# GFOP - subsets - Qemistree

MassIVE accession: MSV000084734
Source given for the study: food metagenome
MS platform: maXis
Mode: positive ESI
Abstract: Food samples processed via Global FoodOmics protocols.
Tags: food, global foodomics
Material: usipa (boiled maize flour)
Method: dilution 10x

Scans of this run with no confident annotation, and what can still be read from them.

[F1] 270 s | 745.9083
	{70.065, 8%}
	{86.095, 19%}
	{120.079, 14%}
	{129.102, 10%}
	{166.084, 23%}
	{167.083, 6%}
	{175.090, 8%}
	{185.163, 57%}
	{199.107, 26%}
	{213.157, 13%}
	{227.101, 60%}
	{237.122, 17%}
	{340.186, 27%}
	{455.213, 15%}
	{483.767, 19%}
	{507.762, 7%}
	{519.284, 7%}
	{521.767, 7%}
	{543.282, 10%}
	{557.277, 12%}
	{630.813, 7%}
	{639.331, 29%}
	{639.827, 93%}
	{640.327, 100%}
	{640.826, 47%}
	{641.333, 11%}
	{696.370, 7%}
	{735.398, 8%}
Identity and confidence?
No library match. No confident formula. By mass alone: 129.102 C6H13N2O+, 120.079 C8H10N+, 86.095 C5H12N+, 70.065 C4H8N+.

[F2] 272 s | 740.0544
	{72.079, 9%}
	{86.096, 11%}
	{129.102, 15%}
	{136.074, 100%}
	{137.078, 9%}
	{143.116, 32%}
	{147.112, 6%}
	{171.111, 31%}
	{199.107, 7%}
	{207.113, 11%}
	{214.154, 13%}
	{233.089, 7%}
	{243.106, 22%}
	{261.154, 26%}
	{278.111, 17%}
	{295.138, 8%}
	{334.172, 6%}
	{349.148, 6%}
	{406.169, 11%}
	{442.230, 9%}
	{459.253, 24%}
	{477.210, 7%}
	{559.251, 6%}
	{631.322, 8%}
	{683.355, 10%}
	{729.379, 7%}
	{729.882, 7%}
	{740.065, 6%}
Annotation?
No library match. No confident formula. By mass alone: 129.102 C6H13N2O+, 86.096 C5H12N+, 72.079 C4H10N+.

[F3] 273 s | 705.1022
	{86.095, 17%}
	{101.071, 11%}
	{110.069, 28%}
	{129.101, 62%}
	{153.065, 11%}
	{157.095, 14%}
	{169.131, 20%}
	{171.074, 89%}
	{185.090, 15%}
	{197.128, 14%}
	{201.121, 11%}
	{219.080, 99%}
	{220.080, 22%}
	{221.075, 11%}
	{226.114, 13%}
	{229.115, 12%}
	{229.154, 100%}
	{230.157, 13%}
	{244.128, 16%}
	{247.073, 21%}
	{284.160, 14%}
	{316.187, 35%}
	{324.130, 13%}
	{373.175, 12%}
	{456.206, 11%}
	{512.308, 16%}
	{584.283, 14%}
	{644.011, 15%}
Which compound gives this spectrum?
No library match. No confident formula. By mass alone: 101.071 C4H9N2O+, 86.095 C5H12N+.

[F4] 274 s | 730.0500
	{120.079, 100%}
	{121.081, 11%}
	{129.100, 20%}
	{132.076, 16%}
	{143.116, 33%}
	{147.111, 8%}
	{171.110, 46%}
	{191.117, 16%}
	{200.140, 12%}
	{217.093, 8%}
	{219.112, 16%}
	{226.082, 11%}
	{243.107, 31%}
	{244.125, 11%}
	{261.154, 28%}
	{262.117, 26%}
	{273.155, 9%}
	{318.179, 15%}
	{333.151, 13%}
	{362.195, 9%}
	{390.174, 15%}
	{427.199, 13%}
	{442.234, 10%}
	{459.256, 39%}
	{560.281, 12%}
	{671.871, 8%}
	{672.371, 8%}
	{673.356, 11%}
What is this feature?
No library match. No confident formula. By mass alone: 147.111 C6H15N2O2+, 120.079 C8H10N+.

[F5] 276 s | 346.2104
	{86.095, 7%} C5H12N+
	{130.064, 9%} C9H8N+
	{132.080, 8%} C9H10N+
	{141.100, 3%}
	{142.066, 4%}
	{143.071, 8%}
	{144.076, 6%} C5H10N3O2+
	{159.090, 23%} C10H11N2+
	{172.109, 4%}
	{174.090, 17%} C11H12NO+
	{208.952, 3%}
	{216.100, 100%} C13H14NO2+
	{217.102, 13%}
	{233.125, 10%} C13H17N2O2+
Annotation?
Tentatively CCOC(=O)C(Cc1c[nH]c2ccccc12)NC(=O)C(N)CC(C)C or a related isomer (C19H27N3O3, [M+H]+). Likely class: Carboxylic acids and derivatives. (p = 0.64).
Structure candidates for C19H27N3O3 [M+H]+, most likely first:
CCOC(=O)C(Cc1c[nH]c2ccccc12)NC(=O)C(N)CC(C)C (0.64)
CCOC(=O)C(Cc1c[nH]c2ccccc12)NC(=O)C(N)C(C)CC (in silico) (0.04)
something else (0.32)

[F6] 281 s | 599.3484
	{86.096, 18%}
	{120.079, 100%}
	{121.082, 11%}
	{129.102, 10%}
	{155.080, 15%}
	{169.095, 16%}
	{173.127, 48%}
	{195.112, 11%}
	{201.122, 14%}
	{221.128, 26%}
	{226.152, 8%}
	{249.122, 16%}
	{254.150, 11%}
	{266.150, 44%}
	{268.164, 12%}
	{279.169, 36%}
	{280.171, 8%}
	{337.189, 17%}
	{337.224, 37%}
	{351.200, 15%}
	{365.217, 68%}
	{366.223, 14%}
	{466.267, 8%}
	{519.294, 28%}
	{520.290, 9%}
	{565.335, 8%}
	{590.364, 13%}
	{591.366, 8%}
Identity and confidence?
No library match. No confident formula. By mass alone: 129.102 C6H13N2O+, 86.096 C5H12N+.

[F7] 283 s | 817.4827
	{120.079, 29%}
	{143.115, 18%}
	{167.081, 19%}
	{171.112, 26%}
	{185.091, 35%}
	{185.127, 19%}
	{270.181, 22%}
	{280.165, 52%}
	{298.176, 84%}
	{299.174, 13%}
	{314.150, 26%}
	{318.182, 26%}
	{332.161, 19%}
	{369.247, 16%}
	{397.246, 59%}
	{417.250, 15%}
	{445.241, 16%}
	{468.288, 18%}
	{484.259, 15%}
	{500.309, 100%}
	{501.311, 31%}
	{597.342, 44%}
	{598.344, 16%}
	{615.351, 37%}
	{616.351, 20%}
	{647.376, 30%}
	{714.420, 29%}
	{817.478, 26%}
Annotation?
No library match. No confident formula. By mass alone: 120.079 C8H10N+.

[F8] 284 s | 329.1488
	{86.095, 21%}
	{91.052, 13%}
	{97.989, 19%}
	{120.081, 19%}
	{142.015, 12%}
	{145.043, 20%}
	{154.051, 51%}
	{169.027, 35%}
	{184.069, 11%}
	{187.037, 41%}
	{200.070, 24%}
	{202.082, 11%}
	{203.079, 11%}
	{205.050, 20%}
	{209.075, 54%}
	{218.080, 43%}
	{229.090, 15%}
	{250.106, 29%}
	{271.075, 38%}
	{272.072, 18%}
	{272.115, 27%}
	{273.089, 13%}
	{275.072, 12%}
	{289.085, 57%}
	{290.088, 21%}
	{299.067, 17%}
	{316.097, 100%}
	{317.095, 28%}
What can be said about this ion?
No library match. No confident formula. By mass alone: 86.095 C5H12N+.

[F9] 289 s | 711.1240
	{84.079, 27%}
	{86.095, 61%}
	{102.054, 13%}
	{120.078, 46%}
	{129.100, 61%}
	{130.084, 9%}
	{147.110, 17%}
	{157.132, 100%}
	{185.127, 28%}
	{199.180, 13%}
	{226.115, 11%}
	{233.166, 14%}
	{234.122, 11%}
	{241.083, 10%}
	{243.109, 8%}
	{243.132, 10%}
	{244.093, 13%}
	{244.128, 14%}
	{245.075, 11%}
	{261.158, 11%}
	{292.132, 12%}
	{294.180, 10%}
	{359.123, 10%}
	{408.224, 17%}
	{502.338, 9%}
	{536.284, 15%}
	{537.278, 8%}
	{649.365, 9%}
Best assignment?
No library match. No confident formula. By mass alone: 157.132 C8H17N2O+, 102.054 C4H8NO2+, 86.095 C5H12N+, 84.079 C5H10N+.

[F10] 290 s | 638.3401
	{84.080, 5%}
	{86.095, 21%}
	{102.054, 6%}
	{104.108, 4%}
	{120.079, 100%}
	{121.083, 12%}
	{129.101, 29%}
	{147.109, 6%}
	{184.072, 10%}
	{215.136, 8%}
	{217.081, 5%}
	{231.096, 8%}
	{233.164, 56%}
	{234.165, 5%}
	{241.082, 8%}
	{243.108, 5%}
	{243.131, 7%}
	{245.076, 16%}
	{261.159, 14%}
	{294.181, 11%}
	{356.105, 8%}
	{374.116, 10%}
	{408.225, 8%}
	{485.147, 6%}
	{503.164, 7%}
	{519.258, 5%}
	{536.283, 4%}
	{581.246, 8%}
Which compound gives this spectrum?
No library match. No confident formula. By mass alone: 120.079 C8H10N+, 102.054 C4H8NO2+, 86.095 C5H12N+, 84.080 C5H10N+.

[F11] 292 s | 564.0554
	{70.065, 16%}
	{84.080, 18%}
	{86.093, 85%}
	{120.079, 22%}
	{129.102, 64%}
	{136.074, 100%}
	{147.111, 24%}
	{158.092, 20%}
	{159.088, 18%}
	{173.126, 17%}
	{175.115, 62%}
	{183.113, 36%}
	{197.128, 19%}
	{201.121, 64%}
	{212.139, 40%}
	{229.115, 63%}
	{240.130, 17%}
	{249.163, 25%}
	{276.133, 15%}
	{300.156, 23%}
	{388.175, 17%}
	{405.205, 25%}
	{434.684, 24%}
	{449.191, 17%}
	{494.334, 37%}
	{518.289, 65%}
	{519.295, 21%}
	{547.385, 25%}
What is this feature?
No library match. No confident formula. By mass alone: 147.111 C6H15N2O2+, 129.102 C6H13N2O+, 120.079 C8H10N+, 84.080 C5H10N+, 70.065 C4H8N+.

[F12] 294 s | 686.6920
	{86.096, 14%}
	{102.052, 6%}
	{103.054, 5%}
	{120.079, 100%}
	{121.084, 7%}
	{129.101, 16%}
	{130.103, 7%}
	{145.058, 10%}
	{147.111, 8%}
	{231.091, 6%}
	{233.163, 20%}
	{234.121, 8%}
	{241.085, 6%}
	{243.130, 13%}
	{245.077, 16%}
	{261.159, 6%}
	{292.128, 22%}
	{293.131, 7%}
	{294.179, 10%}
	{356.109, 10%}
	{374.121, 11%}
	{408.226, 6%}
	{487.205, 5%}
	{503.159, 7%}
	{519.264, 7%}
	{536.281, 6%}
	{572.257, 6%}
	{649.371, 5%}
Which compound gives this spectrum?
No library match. No confident formula. By mass alone: 147.111 C6H15N2O2+, 145.058 C5H9N2O3+, 120.079 C8H10N+, 86.096 C5H12N+.

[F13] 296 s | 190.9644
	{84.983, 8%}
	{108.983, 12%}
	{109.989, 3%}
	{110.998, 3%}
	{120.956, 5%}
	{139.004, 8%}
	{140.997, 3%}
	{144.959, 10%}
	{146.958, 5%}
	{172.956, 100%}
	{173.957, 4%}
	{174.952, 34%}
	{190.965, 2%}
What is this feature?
Likely formula C7H4Cl2O2 ([M+H]+, ion C7H5Cl2O2+).

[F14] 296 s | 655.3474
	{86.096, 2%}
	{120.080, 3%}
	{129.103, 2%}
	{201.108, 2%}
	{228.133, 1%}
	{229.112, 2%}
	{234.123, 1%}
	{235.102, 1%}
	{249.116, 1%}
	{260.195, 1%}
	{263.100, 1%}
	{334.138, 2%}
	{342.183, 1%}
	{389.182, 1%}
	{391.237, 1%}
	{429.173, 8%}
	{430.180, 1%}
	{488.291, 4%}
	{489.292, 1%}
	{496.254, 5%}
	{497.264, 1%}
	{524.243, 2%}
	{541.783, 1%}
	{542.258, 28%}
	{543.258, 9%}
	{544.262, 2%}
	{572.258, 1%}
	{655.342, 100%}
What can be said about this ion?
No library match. No confident formula. By mass alone: 120.080 C8H10N+, 86.096 C5H12N+.

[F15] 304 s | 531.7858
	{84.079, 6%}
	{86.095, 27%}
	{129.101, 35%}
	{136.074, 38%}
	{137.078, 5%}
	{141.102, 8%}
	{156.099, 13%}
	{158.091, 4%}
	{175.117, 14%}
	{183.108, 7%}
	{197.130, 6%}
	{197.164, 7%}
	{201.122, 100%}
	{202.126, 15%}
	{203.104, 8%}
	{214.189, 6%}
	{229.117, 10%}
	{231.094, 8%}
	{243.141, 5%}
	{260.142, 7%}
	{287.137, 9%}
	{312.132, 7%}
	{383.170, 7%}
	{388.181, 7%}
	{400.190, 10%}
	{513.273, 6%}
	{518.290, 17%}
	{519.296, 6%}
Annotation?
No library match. No confident formula. By mass alone: 141.102 C7H13N2O+, 86.095 C5H12N+.

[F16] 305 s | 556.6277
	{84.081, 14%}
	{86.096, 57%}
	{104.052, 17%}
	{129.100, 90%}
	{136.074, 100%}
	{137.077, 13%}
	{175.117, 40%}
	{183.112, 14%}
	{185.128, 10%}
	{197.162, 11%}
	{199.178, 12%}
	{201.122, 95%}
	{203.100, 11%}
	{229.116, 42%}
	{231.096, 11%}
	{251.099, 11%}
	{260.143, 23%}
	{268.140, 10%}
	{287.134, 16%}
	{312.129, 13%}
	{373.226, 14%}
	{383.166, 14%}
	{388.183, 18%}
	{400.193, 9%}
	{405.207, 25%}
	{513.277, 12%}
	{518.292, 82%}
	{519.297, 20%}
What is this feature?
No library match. No confident formula. By mass alone: 86.096 C5H12N+, 84.081 C5H10N+.

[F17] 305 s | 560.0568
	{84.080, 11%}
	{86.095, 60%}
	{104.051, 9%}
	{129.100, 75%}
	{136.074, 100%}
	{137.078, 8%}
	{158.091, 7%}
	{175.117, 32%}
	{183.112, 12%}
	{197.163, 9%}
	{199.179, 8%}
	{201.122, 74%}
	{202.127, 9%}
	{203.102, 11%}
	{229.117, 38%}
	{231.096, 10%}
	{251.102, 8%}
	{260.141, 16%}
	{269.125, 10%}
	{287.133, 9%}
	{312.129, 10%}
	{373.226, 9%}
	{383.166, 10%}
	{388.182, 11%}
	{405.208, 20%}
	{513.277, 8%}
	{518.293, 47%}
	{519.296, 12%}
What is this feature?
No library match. No confident formula. By mass alone: 86.095 C5H12N+, 84.080 C5H10N+.

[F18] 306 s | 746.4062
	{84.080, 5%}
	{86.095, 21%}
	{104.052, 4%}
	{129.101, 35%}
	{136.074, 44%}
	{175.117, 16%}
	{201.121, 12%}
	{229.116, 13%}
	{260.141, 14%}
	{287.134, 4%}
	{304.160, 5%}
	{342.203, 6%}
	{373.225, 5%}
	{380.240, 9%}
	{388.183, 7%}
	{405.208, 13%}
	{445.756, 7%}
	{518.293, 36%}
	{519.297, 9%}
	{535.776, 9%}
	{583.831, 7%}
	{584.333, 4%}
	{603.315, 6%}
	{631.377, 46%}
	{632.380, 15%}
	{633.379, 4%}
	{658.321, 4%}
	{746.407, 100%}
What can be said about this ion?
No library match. No confident formula. By mass alone: 86.095 C5H12N+, 84.080 C5H10N+.

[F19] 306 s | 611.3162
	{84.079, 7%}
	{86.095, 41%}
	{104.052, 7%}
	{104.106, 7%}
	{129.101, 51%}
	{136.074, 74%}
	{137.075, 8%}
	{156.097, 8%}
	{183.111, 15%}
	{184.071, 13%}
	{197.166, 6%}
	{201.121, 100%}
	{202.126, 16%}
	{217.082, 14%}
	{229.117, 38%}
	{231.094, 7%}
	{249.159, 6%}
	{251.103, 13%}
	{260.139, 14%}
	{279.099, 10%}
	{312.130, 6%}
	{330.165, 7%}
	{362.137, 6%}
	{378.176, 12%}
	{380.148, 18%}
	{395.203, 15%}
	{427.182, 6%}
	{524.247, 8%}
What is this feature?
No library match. No confident formula. By mass alone: 104.106 C5H14NO+, 86.095 C5H12N+, 84.079 C5H10N+.
